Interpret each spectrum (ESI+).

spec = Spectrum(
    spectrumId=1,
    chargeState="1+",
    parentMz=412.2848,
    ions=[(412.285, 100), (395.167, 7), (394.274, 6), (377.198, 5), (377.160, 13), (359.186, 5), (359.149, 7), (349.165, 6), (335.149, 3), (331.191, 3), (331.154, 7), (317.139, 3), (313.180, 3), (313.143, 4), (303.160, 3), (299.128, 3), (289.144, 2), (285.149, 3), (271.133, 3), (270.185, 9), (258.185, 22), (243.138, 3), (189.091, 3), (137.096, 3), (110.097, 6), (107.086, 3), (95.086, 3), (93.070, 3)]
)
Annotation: Composition C26H38NO3+; not identified further. Observed at 6.7 min.

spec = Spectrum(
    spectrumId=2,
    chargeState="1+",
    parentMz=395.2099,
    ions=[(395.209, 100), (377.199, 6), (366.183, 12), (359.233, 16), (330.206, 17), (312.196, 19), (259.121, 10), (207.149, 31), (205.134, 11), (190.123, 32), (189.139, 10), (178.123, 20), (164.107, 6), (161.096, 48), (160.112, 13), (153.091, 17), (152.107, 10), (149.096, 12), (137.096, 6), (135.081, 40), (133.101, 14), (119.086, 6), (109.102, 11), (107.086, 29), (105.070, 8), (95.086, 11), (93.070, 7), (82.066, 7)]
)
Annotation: Low-mass fragments fit 160.112 C11H14N+, 152.107 C9H14NO+, 149.096 C10H13O+, 137.096 C9H13O+, 135.081 C9H11O+, 119.086 C9H11+, 109.102 C8H13+, 107.086 C8H11+, 105.070 C8H9+, 95.086 C7H11+, 93.070 C7H9+, 82.066 C5H8N+. Candidate ion formulas, none certain: C21H32ClN2O3+ (90% of fragment height). Observed at 6.7 min.

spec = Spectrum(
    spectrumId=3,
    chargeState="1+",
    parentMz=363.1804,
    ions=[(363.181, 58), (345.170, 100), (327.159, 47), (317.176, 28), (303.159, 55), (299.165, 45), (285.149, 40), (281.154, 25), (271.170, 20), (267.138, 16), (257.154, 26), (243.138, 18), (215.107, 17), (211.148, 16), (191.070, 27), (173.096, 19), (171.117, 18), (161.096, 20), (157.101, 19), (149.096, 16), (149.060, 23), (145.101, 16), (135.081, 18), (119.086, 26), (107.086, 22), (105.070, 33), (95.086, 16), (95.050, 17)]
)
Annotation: Ion C20H27O6+, likely [M+H]+ of C20H26O6; structure open. (p = 0.91). Observed at 6.7 min.
Peak assignments: 363.181 precursor | 317.176 C19H25O4+ (loss of CH2O2) | 299.165 C19H23O3+ (loss of CH2O2 + H2O) | 285.149 C18H21O3+ (loss of C2H6O3) | 281.154 C19H21O2+ (loss of CH6O4) | 271.170 C18H23O2+ (loss of C2H4O4) | 267.138 C18H19O2+ (loss of C2H8O4) | 257.154 C17H21O2+ | 243.138 C16H19O2+ | 215.107 C14H15O2+ | 211.148 C16H19+ | 191.070 C11H11O3+ | 173.096 C12H13O+ | 171.117 C13H15+ | 161.096 C11H13O+ | 157.101 C12H13+ | 149.096 C10H13O+ | 149.060 C9H9O2+ | 135.081 C9H11O+ | 119.086 C9H11+ | 107.086 C8H11+ | 105.070 C8H9+ | 95.086 C7H11+ | 95.050 C6H7O+

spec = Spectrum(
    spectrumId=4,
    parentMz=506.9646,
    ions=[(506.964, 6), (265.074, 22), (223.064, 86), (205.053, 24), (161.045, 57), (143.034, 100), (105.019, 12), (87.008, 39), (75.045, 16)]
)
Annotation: Low-mass fragments fit 105.019 C3H5O4+, 87.008 C3H3O3+, 75.045 C3H7O2+. Observed at 6.9 min.

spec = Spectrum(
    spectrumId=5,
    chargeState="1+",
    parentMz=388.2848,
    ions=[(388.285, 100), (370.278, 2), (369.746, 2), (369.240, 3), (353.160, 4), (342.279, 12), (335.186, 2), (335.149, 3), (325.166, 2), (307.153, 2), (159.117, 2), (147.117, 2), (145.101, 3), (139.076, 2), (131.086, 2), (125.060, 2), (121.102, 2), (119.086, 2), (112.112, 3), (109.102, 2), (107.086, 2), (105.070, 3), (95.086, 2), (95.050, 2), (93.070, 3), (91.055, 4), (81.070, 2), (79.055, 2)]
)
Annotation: Ion C24H38NO3+, likely [M+H]+ of C24H37NO3; structure open. (p = 0.84). Observed at 6.7 min.
Peak assignments: 388.285 precursor | 342.279 C23H36NO+ (loss of CH2O2) | 159.117 C12H15+ | 147.117 C11H15+ | 139.076 C8H11O2+ | 131.086 C10H11+ | 125.060 C7H9O2+ | 121.102 C9H13+ | 119.086 C9H11+ | 112.112 C7H14N+ | 109.102 C8H13+ | 107.086 C8H11+ | 105.070 C8H9+ | 95.086 C7H11+ | 95.050 C6H7O+ | 93.070 C7H9+ | 91.055 C7H7+ | 81.070 C6H9+ | 79.055 C6H7+
Candidates for C24H37NO3 [M+H]+, with the chance of each: CC12CCC3C(CC4OC45CC4OC4CC35C)C1CC(N1CCCCC1)C2O 0.06 | CC1CCCCC=CCCCCC(C=O)CC(=O)C2C3C(CN2C1=O)C3(C)C 0.04 | CC(C)CN1CC2=C(CCC3C2(C)CCC2C(C)(C(=O)O)CCCC23C)C1=O 0.03 | not listed 0.87

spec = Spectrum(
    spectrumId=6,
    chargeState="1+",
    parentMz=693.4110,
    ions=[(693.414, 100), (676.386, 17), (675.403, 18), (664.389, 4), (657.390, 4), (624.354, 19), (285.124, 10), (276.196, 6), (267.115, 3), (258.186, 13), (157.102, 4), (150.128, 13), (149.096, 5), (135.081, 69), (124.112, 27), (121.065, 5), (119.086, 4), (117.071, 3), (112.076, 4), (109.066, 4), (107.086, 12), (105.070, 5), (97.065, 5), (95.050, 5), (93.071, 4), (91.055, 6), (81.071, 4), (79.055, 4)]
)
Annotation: Mass differences fit NH3 to 676.386, H2O to 675.403. Candidate ion formulas, none certain: C40H57N2O8+ (87% of fragment height); C32H61N4O10S+ (94% of fragment height). Under C40H57N2O8+: main product ions: 676.386 C40H54NO8+, 675.403 C40H55N2O7+, 664.389 C39H54NO8+, 624.354 C36H50NO8+, 285.124 C16H17N2O3+, 276.196 C17H26NO2+, 258.186 C17H24NO+, 157.102 C12H13+, 150.128 C10H16N+, 149.096 C10H13O+, 135.081 C9H11O+, 124.112 C8H14N+, 121.065 C8H9O+, 119.086 C9H11+, 117.071 C9H9+, 112.076 C6H10NO+, 109.066 C7H9O+, 107.086 C8H11+, 105.070 C8H9+, 97.065 C6H9O+, 95.050 C6H7O+, 93.071 C7H9+, 91.055 C7H7+, 81.071 C6H9+, 79.055 C6H7+. Observed at 6.7 min.

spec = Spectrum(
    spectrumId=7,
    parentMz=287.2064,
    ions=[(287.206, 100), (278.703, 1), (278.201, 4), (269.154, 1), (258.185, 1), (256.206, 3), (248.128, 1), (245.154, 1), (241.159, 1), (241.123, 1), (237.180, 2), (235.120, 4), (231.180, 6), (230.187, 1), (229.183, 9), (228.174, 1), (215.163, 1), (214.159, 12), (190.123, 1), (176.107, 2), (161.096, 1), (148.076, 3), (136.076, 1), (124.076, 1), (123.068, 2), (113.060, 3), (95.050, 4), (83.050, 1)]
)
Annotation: Low-mass fragments fit 124.076 C7H10NO+. Observed at 6.9 min.

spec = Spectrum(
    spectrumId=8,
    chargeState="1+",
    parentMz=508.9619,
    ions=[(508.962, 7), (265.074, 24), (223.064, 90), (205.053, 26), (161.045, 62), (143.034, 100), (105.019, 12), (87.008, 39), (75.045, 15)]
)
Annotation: Low-mass fragments fit 105.019 C3H5O4+, 87.008 C3H3O3+, 75.045 C3H7O2+. Observed at 6.9 min.

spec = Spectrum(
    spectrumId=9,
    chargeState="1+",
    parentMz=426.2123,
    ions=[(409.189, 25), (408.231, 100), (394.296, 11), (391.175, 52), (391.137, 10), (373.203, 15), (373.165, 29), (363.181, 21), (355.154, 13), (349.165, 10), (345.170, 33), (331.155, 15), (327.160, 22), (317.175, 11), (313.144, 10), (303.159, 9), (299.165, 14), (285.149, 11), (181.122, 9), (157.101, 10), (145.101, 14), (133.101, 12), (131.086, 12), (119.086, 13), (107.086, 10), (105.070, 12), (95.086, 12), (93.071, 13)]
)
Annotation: Ion C21H32NO8+, likely [M+NH4]+ of C21H28O8; structure open. (p = 0.94). Observed at 6.6 min.
Peak assignments: 391.175 C21H27O7+ (loss of H2O + NH3) | 373.165 C21H25O6+ (loss of 2 H2O + NH3) | 363.181 C20H27O6+ (loss of CH5NO2) | 355.154 C21H23O5+ (loss of H9NO3) | 349.165 C19H25O6+ (loss of C2H7NO2) | 345.170 C20H25O5+ (loss of CH7NO3) | 331.155 C19H23O5+ (loss of C2H9NO3) | 327.160 C20H23O4+ (loss of CH9NO4) | 317.175 C19H25O4+ | 313.144 C19H21O4+ | 303.159 C18H23O4+ | 299.165 C19H23O3+ | 285.149 C18H21O3+ | 181.122 C11H17O2+ | 157.101 C12H13+ | 131.086 C10H11+ | 119.086 C9H11+ | 107.086 C8H11+ | 105.070 C8H9+ | 95.086 C7H11+ | 93.071 C7H9+

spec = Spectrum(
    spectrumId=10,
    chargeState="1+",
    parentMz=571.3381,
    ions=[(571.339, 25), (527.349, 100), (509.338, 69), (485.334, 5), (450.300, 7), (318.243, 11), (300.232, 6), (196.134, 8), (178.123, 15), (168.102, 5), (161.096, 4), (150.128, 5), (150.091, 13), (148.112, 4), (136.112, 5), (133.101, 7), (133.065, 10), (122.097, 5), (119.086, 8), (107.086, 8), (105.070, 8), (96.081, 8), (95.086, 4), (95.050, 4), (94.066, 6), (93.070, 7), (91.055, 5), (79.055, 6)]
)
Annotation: Ion C32H47N2O7+, likely [M+H]+ of C32H46N2O7; structure open. (p = 0.89). Observed at 6.8 min.
Peak assignments: 571.339 precursor | 527.349 C31H47N2O5+ (loss of CO2) | 509.338 C31H45N2O4+ (loss of CH2O3) | 318.243 C20H32NO2+ | 196.134 C11H18NO2+ | 178.123 C11H16NO+ | 161.096 C11H13O+ | 150.128 C10H16N+ | 150.091 C9H12NO+ | 148.112 C10H14N+ | 136.112 C9H14N+ | 133.065 C9H9O+ | 122.097 C8H12N+ | 119.086 C9H11+ | 107.086 C8H11+ | 105.070 C8H9+ | 96.081 C6H10N+ | 95.086 C7H11+ | 95.050 C6H7O+ | 94.066 C6H8N+ | 93.070 C7H9+ | 91.055 C7H7+ | 79.055 C6H7+

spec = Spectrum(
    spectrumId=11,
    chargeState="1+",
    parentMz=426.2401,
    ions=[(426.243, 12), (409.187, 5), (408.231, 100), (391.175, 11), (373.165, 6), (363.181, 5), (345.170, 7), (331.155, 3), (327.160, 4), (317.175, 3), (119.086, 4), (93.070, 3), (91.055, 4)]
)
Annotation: Ion formula probably C24H37KNO3+. This ion alone may not settle the call. (p = 0.57). Observed at 6.7 min.
Peak assignments: 426.243 precursor | 408.231 C24H35KNO2+ (loss of H2O)

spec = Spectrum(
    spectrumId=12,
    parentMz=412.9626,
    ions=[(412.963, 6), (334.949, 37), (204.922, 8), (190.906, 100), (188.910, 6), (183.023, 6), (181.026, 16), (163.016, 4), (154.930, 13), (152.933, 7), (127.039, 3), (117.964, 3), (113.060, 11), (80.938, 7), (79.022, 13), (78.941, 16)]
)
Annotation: Likely inorganic or metal-containing ion. (p = 0.80). Observed at 6.8 min.

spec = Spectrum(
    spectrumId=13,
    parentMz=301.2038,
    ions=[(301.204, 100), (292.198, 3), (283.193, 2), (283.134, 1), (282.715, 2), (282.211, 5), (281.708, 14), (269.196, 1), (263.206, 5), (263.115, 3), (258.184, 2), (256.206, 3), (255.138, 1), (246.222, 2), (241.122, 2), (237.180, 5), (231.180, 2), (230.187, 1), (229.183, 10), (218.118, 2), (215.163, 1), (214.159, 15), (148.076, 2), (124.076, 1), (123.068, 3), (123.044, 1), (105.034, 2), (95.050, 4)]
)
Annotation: Mass differences fit H2O to 283.193. Low-mass fragments fit 124.076 C7H10NO+, 95.050 C6H7O+. Observed at 7.0 min.

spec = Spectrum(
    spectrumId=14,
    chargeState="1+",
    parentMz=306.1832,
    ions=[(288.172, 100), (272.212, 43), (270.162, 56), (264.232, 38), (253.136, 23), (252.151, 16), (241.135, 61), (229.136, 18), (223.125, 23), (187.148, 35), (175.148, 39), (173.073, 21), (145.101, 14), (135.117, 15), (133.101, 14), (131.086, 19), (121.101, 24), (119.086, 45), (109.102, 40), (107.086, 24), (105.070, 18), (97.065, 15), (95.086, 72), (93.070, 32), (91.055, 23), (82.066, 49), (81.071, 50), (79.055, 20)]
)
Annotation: Mass differences fit 2 H2O to 270.162, 3 H2O to 252.151. Low-mass fragments fit 135.117 C10H15+, 131.086 C10H11+, 121.101 C9H13+, 119.086 C9H11+, 109.102 C8H13+, 107.086 C8H11+, 105.070 C8H9+, 97.065 C6H9O+, 95.086 C7H11+, 93.070 C7H9+, 91.055 C7H7+, 82.066 C5H8N+, 81.071 C6H9+, 79.055 C6H7+. Commonly read as 91.055 (benzyl or tropylium), though other structures fit. Observed at 6.8 min.

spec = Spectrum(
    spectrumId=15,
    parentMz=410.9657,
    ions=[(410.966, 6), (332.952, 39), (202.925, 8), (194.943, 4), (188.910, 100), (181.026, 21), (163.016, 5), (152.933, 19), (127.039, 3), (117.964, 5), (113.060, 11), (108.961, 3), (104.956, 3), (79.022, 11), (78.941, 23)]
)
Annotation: Likely inorganic or metal-containing ion. (p = 0.80). Observed at 6.8 min.

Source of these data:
Source given for the study: environmental samples
MS platform: Q Exactive
Preparation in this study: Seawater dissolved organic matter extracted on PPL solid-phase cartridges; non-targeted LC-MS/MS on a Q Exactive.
Extract: PPL solid-phase extraction
Material: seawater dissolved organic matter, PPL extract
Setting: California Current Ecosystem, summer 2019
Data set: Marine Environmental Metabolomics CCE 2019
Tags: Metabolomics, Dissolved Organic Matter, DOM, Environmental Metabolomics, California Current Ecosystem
